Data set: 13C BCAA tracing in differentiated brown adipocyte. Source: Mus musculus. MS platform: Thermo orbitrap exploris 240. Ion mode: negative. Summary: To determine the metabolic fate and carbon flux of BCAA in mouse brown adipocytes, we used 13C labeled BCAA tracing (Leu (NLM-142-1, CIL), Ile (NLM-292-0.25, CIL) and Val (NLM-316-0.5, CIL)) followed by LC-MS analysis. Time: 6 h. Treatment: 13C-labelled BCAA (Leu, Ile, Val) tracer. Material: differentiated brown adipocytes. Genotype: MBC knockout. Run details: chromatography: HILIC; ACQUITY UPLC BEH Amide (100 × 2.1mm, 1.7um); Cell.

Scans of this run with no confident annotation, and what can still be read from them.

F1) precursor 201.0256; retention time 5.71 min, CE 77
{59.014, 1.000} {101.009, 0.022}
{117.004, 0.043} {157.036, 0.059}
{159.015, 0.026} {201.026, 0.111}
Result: Tentative formulas, best first: C5H13O4S2- 0.08.

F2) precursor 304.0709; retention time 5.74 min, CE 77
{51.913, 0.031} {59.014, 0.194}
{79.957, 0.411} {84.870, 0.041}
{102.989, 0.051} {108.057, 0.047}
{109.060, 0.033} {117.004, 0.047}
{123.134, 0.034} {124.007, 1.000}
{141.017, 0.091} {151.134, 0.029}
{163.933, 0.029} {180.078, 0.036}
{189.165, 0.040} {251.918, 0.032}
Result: Tentative formulas, best first: C8H18NO9S- 0.53. The first would be C8H19NO9S as [M-H]-. Under C8H18NO9S-: fragments: 124.007 C2H6NO3S-, 59.014 C2H3O2-. Losses from the precursor: C6H12O6 to 124.007.

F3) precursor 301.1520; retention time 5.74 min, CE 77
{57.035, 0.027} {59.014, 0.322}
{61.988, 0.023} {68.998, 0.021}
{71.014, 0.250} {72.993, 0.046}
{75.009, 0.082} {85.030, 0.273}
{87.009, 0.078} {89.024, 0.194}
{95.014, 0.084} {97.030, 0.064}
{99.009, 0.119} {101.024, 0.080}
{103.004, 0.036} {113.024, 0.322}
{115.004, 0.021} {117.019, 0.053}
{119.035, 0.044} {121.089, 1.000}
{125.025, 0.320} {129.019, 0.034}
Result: Losses from the precursor: C6H12O6 to 121.089. Low-mass fragments fit 125.025 C6H5O3-, 113.024 C5H5O3-, 101.024 C4H5O3-, 99.009 C4H3O3-, 97.030 C5H5O2-, 95.014 C5H3O2-, 89.024 C3H5O3-, 87.009 C3H3O3-, 85.030 C4H5O2-, 75.009 C2H3O3-, 71.014 C3H3O2-, 59.014 C2H3O2-. Possible markers: 113.024 (hexuronic acid or hexose fragment), 89.024 (lactate).

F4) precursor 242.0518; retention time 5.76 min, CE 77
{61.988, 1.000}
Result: Tentative composition C6H12NO9-. A better scan would help confirm this.

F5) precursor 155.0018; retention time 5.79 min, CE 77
{59.014, 1.000}(C2H3O2-) {62.964, 0.034}
{72.993, 0.178}(C2HO3-) {82.060, 0.030}
{130.009, 0.032} {130.864, 0.035}
Result: Tentative composition C3H7O5S-. A better scan would help confirm this.

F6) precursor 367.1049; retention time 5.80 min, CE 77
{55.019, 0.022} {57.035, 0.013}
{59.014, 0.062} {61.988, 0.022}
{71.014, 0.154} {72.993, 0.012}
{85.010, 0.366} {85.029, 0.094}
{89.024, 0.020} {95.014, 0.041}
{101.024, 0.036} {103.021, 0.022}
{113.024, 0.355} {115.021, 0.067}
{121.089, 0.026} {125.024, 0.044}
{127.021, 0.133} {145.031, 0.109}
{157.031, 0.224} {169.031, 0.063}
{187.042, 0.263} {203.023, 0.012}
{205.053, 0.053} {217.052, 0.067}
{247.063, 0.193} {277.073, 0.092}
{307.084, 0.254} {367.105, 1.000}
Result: Losses from the precursor: C2H4O2 to 307.084, C6H10O5 to 205.053, C6H12O6 to 187.042. Low-mass fragments fit 125.024 C6H5O3-, 113.024 C5H5O3-, 101.024 C4H5O3-, 95.014 C5H3O2-, 89.024 C3H5O3-, 85.029 C4H5O2-, 71.014 C3H3O2-, 59.014 C2H3O2-, 55.019 C3H3O-. Possible markers: 113.024 (hexuronic acid or hexose fragment).

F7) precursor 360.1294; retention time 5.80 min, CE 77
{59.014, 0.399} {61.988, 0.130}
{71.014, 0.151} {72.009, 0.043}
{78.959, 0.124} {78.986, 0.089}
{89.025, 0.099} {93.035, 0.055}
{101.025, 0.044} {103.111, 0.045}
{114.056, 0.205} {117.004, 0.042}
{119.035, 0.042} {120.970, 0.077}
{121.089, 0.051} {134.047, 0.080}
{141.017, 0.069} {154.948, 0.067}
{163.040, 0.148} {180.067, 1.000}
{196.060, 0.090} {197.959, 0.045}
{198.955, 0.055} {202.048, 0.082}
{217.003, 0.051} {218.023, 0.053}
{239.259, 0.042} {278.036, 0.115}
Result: Losses from the precursor: C6H12O6 to 180.067. Low-mass fragments fit 134.047 C5H4N5-, 114.056 C5H8NO2-, 93.035 C6H5O-, 89.025 C3H5O3-, 71.014 C3H3O2-, 59.014 C2H3O2-.

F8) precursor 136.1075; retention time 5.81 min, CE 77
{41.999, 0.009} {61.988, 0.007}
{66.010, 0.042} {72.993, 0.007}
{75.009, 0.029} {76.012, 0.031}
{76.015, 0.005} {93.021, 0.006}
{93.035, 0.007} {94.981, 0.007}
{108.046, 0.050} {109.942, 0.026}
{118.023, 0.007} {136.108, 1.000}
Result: Unknown.

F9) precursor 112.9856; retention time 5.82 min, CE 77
{40.019, 0.022} {44.998, 0.021}
{57.035, 0.033} {68.996, 1.000}(CF3-)
{85.030, 0.110} {112.986, 0.136}(C2F3O2- precursor)
Result: Likely Trifluoroacetic acid, O=C(O)C(F)(F)F (C2HF3O2, [M-H]-). Class: Carboxylic acids and derivatives.
Candidates for C2HF3O2 [M-H]-, with the chance of each: Trifluoroacetic acid, O=C(O)C(F)(F)F: 0.82; something else: 0.18

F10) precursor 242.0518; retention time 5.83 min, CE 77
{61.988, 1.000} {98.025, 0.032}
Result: Tentative composition C6H12NO9-.

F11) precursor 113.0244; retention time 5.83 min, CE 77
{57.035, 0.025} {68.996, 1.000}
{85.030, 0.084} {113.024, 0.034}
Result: Ion C5H5O3-, likely [M-H]- of C5H6O3; structure open. Much of the strong signal is not assigned to this ion. The spectrum may be mixed.

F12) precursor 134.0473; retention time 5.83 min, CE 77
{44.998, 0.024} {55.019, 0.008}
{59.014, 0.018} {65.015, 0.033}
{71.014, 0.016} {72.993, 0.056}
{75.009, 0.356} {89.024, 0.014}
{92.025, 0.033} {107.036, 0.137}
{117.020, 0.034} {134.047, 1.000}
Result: Composition C5H4N5-; not identified further.

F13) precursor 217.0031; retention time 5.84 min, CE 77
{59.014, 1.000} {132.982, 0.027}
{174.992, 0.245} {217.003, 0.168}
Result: Losses from the precursor: C2H2O to 174.992. Low-mass fragments fit 59.014 C2H3O2-.

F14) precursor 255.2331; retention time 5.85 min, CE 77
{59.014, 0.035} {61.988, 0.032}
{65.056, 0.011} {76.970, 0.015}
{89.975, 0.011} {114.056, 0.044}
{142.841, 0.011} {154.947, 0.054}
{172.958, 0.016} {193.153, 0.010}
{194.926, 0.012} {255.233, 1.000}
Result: Tentative composition C16H31O2-.

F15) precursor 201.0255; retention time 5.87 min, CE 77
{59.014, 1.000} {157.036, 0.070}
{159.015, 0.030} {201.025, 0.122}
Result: Tentative formulas, best first: C5H13O4S2- 0.20.

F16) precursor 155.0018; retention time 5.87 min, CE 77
{59.014, 1.000}(C2H3O2-) {72.993, 0.302}(C2HO3-)
{76.970, 0.079}(CHO2S-) {82.942, 0.029}
Result: Tentative composition C3H7O5S-. A better scan would help confirm this.

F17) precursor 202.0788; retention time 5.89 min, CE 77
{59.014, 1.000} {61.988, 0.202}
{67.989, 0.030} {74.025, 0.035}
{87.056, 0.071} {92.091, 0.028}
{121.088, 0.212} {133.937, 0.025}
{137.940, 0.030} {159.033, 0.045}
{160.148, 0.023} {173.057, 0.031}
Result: Low-mass fragments fit 87.056 C3H7N2O-.

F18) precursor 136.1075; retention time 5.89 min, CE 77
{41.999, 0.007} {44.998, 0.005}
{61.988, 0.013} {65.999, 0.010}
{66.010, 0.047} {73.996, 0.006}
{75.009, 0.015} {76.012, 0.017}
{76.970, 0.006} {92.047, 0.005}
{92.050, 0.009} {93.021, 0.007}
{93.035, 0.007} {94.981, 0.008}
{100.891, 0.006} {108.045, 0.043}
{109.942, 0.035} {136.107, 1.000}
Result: Unknown.

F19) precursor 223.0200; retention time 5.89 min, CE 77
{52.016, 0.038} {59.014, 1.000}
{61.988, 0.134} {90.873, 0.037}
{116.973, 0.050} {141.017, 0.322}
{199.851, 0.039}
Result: Reads as salt cluster ion (C6H9O6Na2-).
